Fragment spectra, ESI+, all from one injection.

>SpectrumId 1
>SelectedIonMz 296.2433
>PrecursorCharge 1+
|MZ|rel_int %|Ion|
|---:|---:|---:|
|99.0804|4.29|C6H11O+|
|115.0753|2.61||
|117.0910|100.00|C6H13O2+|
|135.1015|5.69|C6H15O3+|
|175.1328|25.22||
|193.1434|3.74||
|233.1748|4.12|C12H25O4+ loss of C2H9NO|
|251.1853|95.51|C12H27O5+ loss of C2H7N|
//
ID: Tentatively CCOCC(C)OCC(C)OCC(C)OCC(C)O (C14H30O5, [M+NH4]+). Class: Organooxygen compounds. Confidence 0.62. Retention 277 s.
Structure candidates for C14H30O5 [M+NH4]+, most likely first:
  CCOCC(C)OCC(C)OCC(C)OCC(C)O: 0.62
  2-[2-[2-(2-ethoxypropoxy)propoxy]propoxy]propan-1-ol, CCOC(C)COC(C)COC(C)COC(C)CO: 0.06
  none of these: 0.32

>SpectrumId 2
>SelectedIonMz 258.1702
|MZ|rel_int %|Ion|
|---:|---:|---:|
|95.0492|15.32|C6H7O+|
|97.0649|100.00|C6H9O+|
|109.0648|18.73|C7H9O+|
|111.0441|13.57|C6H7O2+|
|113.0596|24.78|C6H9O2+|
|125.0597|73.19|C7H9O2+|
|131.0855|14.11|C10H11+|
|135.0804|14.06|C9H11O+|
|137.0597|16.96|C8H9O2+|
|159.0806|20.51|C11H11O+ loss of C2H13NO3|
|163.0753|26.39|C10H11O2+ loss of C3H13NO2|
|165.0910|21.30|C10H13O2+ loss of C3H11NO2|
|177.0911|49.63|C11H13O2+ loss of C2H11NO2|
|177.1274|19.59|C12H17O+ loss of CH7NO3|
|181.0859|15.50|C10H13O3+ loss of C3H11NO|
|187.1119|16.03|C13H15O+ loss of H9NO3|
|194.1538|14.06|C12H20NO+ loss of CH2O2 + H2O|
|205.0860|29.39||
|205.1224|24.10|C13H17O2+ loss of 2 H2O + NH3|
|223.1333|22.34|C13H19O3+ loss of H2O + NH3|
|225.1121|16.78||
|240.1407|16.81||
//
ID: Tentative composition C13H24NO4+. Confidence 0.81. Retention 280 s.

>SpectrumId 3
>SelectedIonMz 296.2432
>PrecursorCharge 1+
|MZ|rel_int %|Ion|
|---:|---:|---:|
|87.0442|2.99||
|99.0804|4.55|C6H11O+|
|101.0962|2.68||
|115.0753|2.68||
|117.0910|92.09|C6H13O2+|
|135.1016|6.56|C6H15O3+|
|175.1330|19.20||
|193.1435|5.52|C9H21O4+|
|233.1749|4.92|C12H25O4+ loss of C2H9NO|
|251.1854|100.00|C12H27O5+ loss of C2H7N|
|278.1373|2.27||
//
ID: Tentatively CCOCC(C)OCC(C)OCC(C)OCC(C)O (C14H30O5, [M+NH4]+). Class: Organooxygen compounds. Confidence 0.62. Retention 283 s.
Structure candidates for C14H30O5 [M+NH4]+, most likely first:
  CCOCC(C)OCC(C)OCC(C)OCC(C)O: 0.62
  2-[2-[2-(2-ethoxypropoxy)propoxy]propoxy]propan-1-ol, CCOC(C)COC(C)COC(C)COC(C)CO: 0.06
  none of these: 0.32

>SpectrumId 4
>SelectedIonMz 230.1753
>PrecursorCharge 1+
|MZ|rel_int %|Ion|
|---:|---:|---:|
|84.0808|2.20||
|112.1120|29.93|C7H14N+|
|130.1226|33.94|C7H16NO+|
|174.1124|100.00|C8H16NO3+ loss of C4H8|
|230.1750|36.72|C12H24NO3+ precursor|
//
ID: Likely Icaridin, CCC(C)OC(=O)N1CCCCC1CCO (C12H23NO3, [M+H]+). Class: Piperidines. Confidence 0.81. Retention 284 s.
Structure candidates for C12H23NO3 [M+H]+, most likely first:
  Icaridin, CCC(C)OC(=O)N1CCCCC1CCO: 0.81
  none of these: 0.19

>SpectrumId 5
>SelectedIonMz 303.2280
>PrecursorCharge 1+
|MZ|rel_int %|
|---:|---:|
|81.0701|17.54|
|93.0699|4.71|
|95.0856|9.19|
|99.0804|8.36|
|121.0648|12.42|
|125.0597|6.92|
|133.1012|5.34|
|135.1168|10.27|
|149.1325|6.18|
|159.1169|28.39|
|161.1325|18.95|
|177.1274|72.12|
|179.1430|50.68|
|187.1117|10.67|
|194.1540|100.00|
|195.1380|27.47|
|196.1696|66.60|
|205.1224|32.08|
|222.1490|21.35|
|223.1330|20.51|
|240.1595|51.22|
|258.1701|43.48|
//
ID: Neutral losses: C2H7N to 258.1701. Small ions: 149.1325 C11H17+, 135.1168 C10H15+, 125.0597 C7H9O2+, 99.0804 C6H11O+, 95.0856 C7H11+, 81.0701 C6H9+. Tentative formulas, best first: C15H31N2O4+, score 0.44. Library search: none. Retention 293 s.

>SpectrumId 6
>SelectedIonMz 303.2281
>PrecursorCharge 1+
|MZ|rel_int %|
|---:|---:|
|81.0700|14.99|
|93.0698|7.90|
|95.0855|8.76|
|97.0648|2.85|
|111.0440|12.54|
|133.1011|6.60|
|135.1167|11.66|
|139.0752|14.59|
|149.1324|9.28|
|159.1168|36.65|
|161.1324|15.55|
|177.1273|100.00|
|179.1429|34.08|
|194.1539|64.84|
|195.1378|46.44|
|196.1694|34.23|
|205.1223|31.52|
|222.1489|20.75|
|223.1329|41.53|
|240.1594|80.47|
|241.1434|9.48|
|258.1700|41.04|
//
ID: Neutral losses: C2H7N to 258.1700. Small ions: 149.1324 C11H17+, 135.1167 C10H15+, 111.0440 C6H7O2+, 95.0855 C7H11+, 93.0698 C7H9+, 81.0700 C6H9+. Tentative formulas, best first: C15H31N2O4+, score 0.41. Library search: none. Retention 301 s.

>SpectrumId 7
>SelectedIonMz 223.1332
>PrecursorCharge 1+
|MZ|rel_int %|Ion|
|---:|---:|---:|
|79.0544|15.93|C6H7+|
|81.0700|21.69|C6H9+|
|93.0699|26.43|C7H9+|
|95.0856|13.73|C7H11+|
|99.0441|18.81|C5H7O2+|
|105.0698|12.51|C8H9+|
|109.0648|17.25|C7H9O+|
|111.0441|100.00|C6H7O2+|
|121.0648|18.48|C8H9O+|
|123.0804|24.87|C8H11O+|
|135.1167|13.54|C10H15+ loss of C3H4O3|
|139.0753|87.67|C8H11O2+ loss of C5H8O|
|145.1011|18.08|C11H13+ loss of C2H6O3|
|147.0804|16.90|C10H11O+ loss of C3H8O2|
|149.1326|12.41|C11H17+ loss of C2H2O3|
|159.1169|34.47|C12H15+ loss of CH2O2 + H2O|
|163.1117|19.93|C11H15O+ loss of C2H4O2|
|177.0913|29.54|C11H13O2+ loss of C2H6O|
|177.1275|52.24|C12H17O+ loss of CH2O2|
|187.1118|20.56|C13H15O+ loss of 2 H2O|
|205.1221|60.26|C13H17O2+ loss of H2O|
|223.1322|46.44|C13H19O3+ precursor|
//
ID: The ion is C13H19O3+. A better scan would help confirm this. Confidence 0.97. Retention 302 s.

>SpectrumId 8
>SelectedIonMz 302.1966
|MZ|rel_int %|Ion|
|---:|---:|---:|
|86.0966|21.72|C5H12N+|
|101.0596|20.58|C5H9O2+|
|102.0549|28.39|C4H8NO2+|
|111.0438|14.77|C6H7O2+|
|123.0802|15.75|C8H11O+|
|133.1010|16.92|C10H13+|
|157.1014|22.01|C12H13+|
|161.0960|19.23|C11H13O+|
|175.1118|75.39|C12H15O+|
|193.1224|60.25|C12H17O2+|
|203.1065|44.87|C13H15O2+ loss of C2H13NO3|
|205.1229|16.25|C13H17O2+ loss of C2H11NO3|
|221.1176|42.80|C13H17O3+ loss of C2H11NO2|
|235.0968|17.76||
|239.1275|44.53|C13H19O4+ loss of C2H9NO|
|249.1122|23.08||
|249.1494|14.69|C15H21O3+ loss of 2 H2O + NH3|
|253.1080|14.95||
|257.1379|100.00|C13H21O5+ loss of C2H7N|
|266.1363|34.89||
|267.1227|35.33||
|302.1958|43.99|C15H28NO5+ precursor|
//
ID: Tentative composition C15H28NO5+. Confidence 0.89. Retention 304 s.

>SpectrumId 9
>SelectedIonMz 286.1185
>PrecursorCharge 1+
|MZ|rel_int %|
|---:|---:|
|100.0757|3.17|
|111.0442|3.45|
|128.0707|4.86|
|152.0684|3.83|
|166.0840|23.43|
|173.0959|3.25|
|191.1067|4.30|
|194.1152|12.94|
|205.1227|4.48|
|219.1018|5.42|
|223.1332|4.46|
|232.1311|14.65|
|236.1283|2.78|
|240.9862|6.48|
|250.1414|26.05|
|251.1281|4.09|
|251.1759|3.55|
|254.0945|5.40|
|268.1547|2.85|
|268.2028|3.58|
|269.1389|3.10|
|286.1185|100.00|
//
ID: Neutral losses: HCl to 250.1414. Small ions: 128.0707 C6H10NO2+, 111.0442 C6H7O2+, 100.0757 C5H10NO+. Formula: undetermined. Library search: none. Retention 311 s.

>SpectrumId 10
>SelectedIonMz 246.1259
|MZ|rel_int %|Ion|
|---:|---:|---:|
|81.0701|23.73|C6H9+|
|91.0309|74.32|C4H8Cl+|
|91.0542|15.60|C7H7+|
|93.0699|20.29|C7H9+|
|105.0699|23.41|C8H9+|
|117.0102|16.46|C5H6ClO+|
|119.0258|65.19|C5H8ClO+|
|119.0856|19.40|C9H11+|
|123.1168|17.83|C9H15+|
|147.1168|100.00|C11H15+ loss of CH6ClNO2|
|165.1275|49.22|C11H17O+ loss of CH4ClNO|
|175.1119|32.37||
|182.1540|43.02|C11H20NO+ loss of CHClO|
|183.0934|44.82|C11H16Cl+ loss of CH5NO2|
|193.1232|39.01||
|201.1040|23.08|C11H18ClO+ loss of CH3NO|
|210.1489|57.52|C12H20NO2+ loss of HCl|
|211.0885|27.54|C12H16ClO+ loss of H2O + NH3|
|211.1332|33.72||
|228.1773|13.99||
|229.0990|41.65|C12H18ClO2+ loss of NH3|
|246.1281|49.58|C12H21ClNO2+ precursor|
//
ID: Tentative composition C12H21ClNO2+. Confidence 0.88. Retention 312 s.

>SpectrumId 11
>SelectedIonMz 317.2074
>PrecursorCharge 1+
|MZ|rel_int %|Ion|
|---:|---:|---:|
|81.0700|13.64|C6H9+|
|83.0493|12.73|C5H7O+|
|85.0761|21.83|C4H9N2+|
|93.0699|24.16|C7H9+|
|97.0648|18.35|C6H9O+|
|99.0441|19.68|C5H7O2+|
|100.0757|52.05|C5H10NO+|
|111.0441|56.69|C6H7O2+|
|125.0595|23.99|C7H9O2+|
|127.0754|16.08|C7H11O2+|
|131.0855|56.88|C10H11+|
|145.1012|45.00|C11H13+|
|147.0803|14.82|C10H11O+|
|163.1118|23.33|C11H15O+|
|173.0961|39.70|C12H13O+|
|183.1016|21.58|C10H15O3+|
|184.1051|30.59||
|191.1066|100.00|C12H15O2+|
|219.1017|40.01||
|237.1119|19.02||
|240.1596|19.36|C13H22NO3+ loss of C2H7NO2|
|272.1495|22.03|C13H22NO5+ loss of C2H7N|
//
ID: Tentative composition C15H29N2O5+. The call may need more than this one scan. Confidence 0.62. Retention 315 s.

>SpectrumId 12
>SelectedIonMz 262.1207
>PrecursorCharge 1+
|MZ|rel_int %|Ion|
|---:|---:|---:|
|79.0544|18.80|C6H7+|
|105.0102|28.71|C4H6ClO+|
|123.0804|3.77||
|125.0597|2.05||
|140.1069|2.29||
|143.0258|8.26|C7H8ClO+|
|145.1012|2.59||
|161.0364|32.71|C7H10ClO2+|
|181.0778|19.62|C11H14Cl+ loss of CH7NO3|
|183.0571|17.02|C10H12ClO+ loss of C2H9NO2|
|191.1065|2.35||
|199.0883|57.62|C11H16ClO+ loss of CH5NO2|
|209.1171|2.93||
|227.0833|100.00|C12H16ClO2+ loss of H2O + NH3|
|227.1287|3.55||
|244.1099|14.61|C12H19ClNO2+ loss of H2O|
|245.0940|9.86|C12H18ClO3+ loss of NH3|
//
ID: Tentative composition C12H21ClNO3+. A better scan would help confirm this. Confidence 0.76. Retention 325 s.

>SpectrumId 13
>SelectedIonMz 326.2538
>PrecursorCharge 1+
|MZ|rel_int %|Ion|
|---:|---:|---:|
|99.0804|4.16|C6H11O+|
|101.0961|2.64||
|115.0753|6.52|C6H11O2+|
|117.0909|100.00|C6H13O2+|
|175.1328|31.25|C9H19O3+|
|193.1433|5.75|C9H21O4+|
|233.1748|5.91|C12H25O4+ loss of C3H11NO2|
|251.1853|2.74||
|309.2271|39.48|C15H33O6+ loss of NH3|
//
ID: [M+NH4]+ of C15H32O6; a weak lead is PPG (5), CC(O)COC(C)COC(C)COC(C)COC(C)CO or something close to it. Class: Organooxygen compounds. Confidence 0.57. Retention 329 s.
Structure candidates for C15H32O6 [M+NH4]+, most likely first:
  PPG (5), CC(O)COC(C)COC(C)COC(C)COC(C)CO: 0.33
  OCCCOCCCOCCCOCCCOCCCO: 0.22
  CC(O)COCC(C)OCC(C)OCC(C)OCC(C)O (in silico): 0.06
  CC(O)COC(C)COCC(C)OCC(C)OCC(C)O: 0.04
  CC(O)COCC(C)OC(C)COCC(C)OC(C)CO: 0.03
  none of these: 0.32

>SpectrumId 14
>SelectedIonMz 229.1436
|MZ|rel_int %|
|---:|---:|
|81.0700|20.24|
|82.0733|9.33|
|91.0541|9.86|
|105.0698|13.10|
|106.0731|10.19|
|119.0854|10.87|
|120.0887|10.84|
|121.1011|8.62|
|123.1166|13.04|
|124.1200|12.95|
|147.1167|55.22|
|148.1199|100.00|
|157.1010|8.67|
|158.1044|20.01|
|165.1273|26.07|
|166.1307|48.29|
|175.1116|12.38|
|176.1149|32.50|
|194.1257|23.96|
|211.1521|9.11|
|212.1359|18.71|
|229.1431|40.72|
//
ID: C12H21O4+; most likely C12H20O4 as [M+H]+. No structure assigned. Some main peaks are unassigned, so the spectrum may be mixed. Retention 334 s.

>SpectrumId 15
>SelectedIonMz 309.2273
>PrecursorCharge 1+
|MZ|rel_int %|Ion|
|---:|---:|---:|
|81.0701|5.27|C6H9+|
|97.0649|5.27|C6H9O+|
|99.0805|10.68|C6H11O+|
|101.0964|7.52|C6H13O+|
|109.0648|5.02|C7H9O+|
|115.0753|9.99|C6H11O2+|
|117.0909|100.00|C6H13O2+|
|125.0597|5.46|C7H9O2+|
|175.1113|5.00||
|175.1326|17.37|C9H19O3+|
|191.1064|17.54||
|193.1219|5.90|C12H17O2+|
|203.0587|5.93||
|203.1062|5.15||
|229.0796|22.47||
|246.1044|16.05||
|246.1264|6.67||
|247.0909|25.29||
|263.0805|5.03||
|264.1177|13.23||
|292.1155|5.22||
|309.2267|9.55|C15H33O6+ precursor|
//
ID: C15H33O6+; most likely C15H32O6 as [M+H]+. No structure assigned. Confidence 0.74. Retention 339 s.
Structure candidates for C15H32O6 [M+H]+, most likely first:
  PPG (5), CC(O)COC(C)COC(C)COC(C)COC(C)CO: 0.31
  CC(O)COC(C)COCC(C)OCC(C)OCC(C)O: 0.09
  CC(O)COCC(C)OC(C)COCC(C)OC(C)CO: 0.05
  none of these: 0.55

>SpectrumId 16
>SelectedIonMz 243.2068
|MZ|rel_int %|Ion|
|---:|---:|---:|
|81.0700|2.78|C6H9+|
|93.0699|2.54|C7H9+|
|95.0855|2.31|C7H11+|
|99.0262|2.40||
|107.0854|2.70|C8H11+|
|110.0964|2.36|C7H12N+|
|124.1121|3.68|C8H14N+|
|133.1011|2.88|C10H13+|
|138.1275|2.50|C9H16N+|
|161.1324|2.24|C12H17+ loss of CH10N2O2|
|162.1358|6.43||
|172.1200|5.22||
|180.1745|20.98|C12H22N+ loss of CH5NO2|
|190.1306|12.87||
|207.1377|2.53||
|208.1413|17.63||
|208.1691|2.96|C13H22NO+ loss of H2O + NH3|
|225.1677|6.63||
|225.1958|3.72|C13H25N2O+ loss of H2O|
|226.1521|3.74||
|226.1799|16.70|C13H24NO2+ loss of NH3|
|243.2066|100.00|C13H27N2O2+ precursor|
//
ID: Tentative composition C13H27N2O2+. Confidence 0.89. Retention 358 s.

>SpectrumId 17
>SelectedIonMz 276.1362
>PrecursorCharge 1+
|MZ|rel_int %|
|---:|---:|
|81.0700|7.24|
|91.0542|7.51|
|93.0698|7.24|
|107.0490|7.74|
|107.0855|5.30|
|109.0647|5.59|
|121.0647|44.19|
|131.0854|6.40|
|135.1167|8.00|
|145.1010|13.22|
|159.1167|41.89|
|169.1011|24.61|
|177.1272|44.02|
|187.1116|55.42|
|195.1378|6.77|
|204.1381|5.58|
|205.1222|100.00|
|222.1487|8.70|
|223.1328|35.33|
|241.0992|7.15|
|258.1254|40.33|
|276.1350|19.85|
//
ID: Neutral losses: H2O to 258.1254. Tentative formulas, best first: C12H23NO4P+, score 0.82. If right, neutral C12H22NO4P, [M+H]+. If C12H23NO4P+: assigned ions: 258.1254 C12H21NO3P+, 241.0992 C12H18O3P+, 177.1272 C12H17O+, 145.1010 C11H13+, 135.1167 C10H15+, 131.0854 C10H11+, 121.0647 C8H9O+, 109.0647 C7H9O+, 107.0855 C8H11+, 107.0490 C7H7O+, 93.0698 C7H9+, 91.0542 C7H7+, 81.0700 C6H9+. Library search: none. Retention 388 s.

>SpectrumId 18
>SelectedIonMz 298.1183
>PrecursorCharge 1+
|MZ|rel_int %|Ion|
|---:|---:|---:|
|219.1356|7.43|C12H20NaO2+ loss of CH2ClNO|
|262.1413|100.00|C13H21NNaO3+ loss of HCl|
|281.1385|2.21||
|298.1180|35.28|C13H22ClNNaO3+ precursor|
//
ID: Tentative composition C13H22ClNNaO3+. A better scan would help confirm this. Confidence 0.77. Retention 389 s.

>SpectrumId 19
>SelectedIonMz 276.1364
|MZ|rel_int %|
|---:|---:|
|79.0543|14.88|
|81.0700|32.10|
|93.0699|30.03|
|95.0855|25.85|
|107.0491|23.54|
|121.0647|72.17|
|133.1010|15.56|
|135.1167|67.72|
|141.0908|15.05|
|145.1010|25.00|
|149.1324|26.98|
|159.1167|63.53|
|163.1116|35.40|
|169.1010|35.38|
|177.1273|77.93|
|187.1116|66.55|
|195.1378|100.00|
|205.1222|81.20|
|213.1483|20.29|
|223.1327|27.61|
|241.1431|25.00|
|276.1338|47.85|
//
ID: Neutral losses: C2H8NO4P to 135.1167. Tentative formulas, best first: C12H23NO4P+, score 0.86. If right, neutral C12H22NO4P, [M+H]+. If C12H23NO4P+: fragments: 177.1273 C12H17O+, 163.1116 C11H15O+, 149.1324 C11H17+, 145.1010 C11H13+, 135.1167 C10H15+, 133.1010 C10H13+, 121.0647 C8H9O+, 107.0491 C7H7O+, 95.0855 C7H11+, 93.0699 C7H9+, 81.0700 C6H9+, 79.0543 C6H7+. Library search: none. Retention 404 s.

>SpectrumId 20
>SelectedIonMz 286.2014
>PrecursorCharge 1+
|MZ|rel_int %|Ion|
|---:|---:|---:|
|81.0700|26.32|C6H9+|
|93.0700|19.08|C7H9+|
|95.0855|28.52|C7H11+|
|107.0855|31.85|C8H11+|
|121.1011|20.47||
|123.1167|21.08|C9H15+|
|131.0854|20.64|C10H11+|
|133.1011|19.44|C10H13+|
|149.0959|20.25|C10H13O+|
|163.1481|33.23|C12H19+|
|173.1324|63.75|C13H17+|
|187.1118|18.39|C13H15O+ loss of C2H13NO3|
|187.1480|22.53|C14H19+ loss of CH9NO4|
|197.1322|21.26|C15H17+ loss of H11NO4|
|205.1223|48.85|C13H17O2+ loss of C2H11NO2|
|215.1432|29.56|C15H19O+ loss of H9NO3|
|223.1331|23.58|C13H19O3+ loss of C2H9NO|
|233.1535|89.58|C15H21O2+ loss of 2 H2O + NH3|
|241.1434|82.71|C13H21O4+ loss of C2H7N|
|251.1642|45.39|C15H23O3+ loss of H2O + NH3|
|268.2081|100.00||
|269.1745|26.13|C15H25O4+ loss of NH3|
//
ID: C15H28NO4+; most likely C15H24O4 as [M+NH4]+. No structure assigned. Confidence 0.94. Retention 405 s.

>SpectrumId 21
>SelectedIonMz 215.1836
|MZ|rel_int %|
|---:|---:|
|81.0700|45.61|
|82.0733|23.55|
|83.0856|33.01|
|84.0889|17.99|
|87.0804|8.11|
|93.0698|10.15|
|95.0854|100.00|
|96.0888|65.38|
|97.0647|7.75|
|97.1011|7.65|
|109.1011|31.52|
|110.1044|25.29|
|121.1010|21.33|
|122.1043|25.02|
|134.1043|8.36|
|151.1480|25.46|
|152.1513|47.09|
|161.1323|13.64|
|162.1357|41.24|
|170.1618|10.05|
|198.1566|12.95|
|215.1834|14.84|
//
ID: The ion is C12H24NO2+. What was isolated is the M+1 isotope of that ion. Confidence 0.97. Retention 407 s.

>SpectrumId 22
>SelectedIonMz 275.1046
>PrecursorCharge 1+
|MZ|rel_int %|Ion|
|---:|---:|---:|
|105.0699|4.79|C8H9+|
|107.0490|12.63|C7H7O+|
|109.0648|10.36|C7H9O+|
|119.0490|5.01|C8H7O+|
|119.0855|5.47|C9H11+|
|121.0649|12.96|C8H9O+|
|129.0696|4.89|C10H9+|
|133.1011|9.54|C10H13+|
|137.0599|4.74|C8H9O2+|
|143.0853|7.21|C11H11+|
|157.1011|23.22|C12H13+|
|161.0960|11.44|C11H13O+|
|167.0854|7.35|C13H11+|
|175.1116|19.09|C12H15O+ loss of CH5ClO3|
|185.0959|33.89|C13H13O+ loss of H7ClO3|
|193.1209|4.93||
|203.1064|100.00|C13H15O2+ loss of H5ClO2|
|221.1172|41.53|C13H17O3+ loss of H3ClO|
|239.0838|9.18|C13H16ClO2+ loss of 2 H2O|
|257.0939|27.91|C13H18ClO3+ loss of H2O|
|257.2097|6.16||
|275.1031|16.65|C13H20ClO4+ precursor|
//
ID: Tentative composition C13H20ClO4+. The call may need more than this one scan. Confidence 0.67. Retention 411 s.

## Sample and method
Source given for the study: environmental samples
Instrument: Q Exactive
Preparation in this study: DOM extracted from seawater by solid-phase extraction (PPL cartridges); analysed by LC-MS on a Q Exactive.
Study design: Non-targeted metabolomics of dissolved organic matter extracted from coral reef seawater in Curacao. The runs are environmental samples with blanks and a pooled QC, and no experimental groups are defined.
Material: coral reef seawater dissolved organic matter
Setting: coral reef
Method: Q Exactive LC-MS
Extract: solid-phase extraction (PPL)
Study: DOM - Curacao Coral Reef
Repository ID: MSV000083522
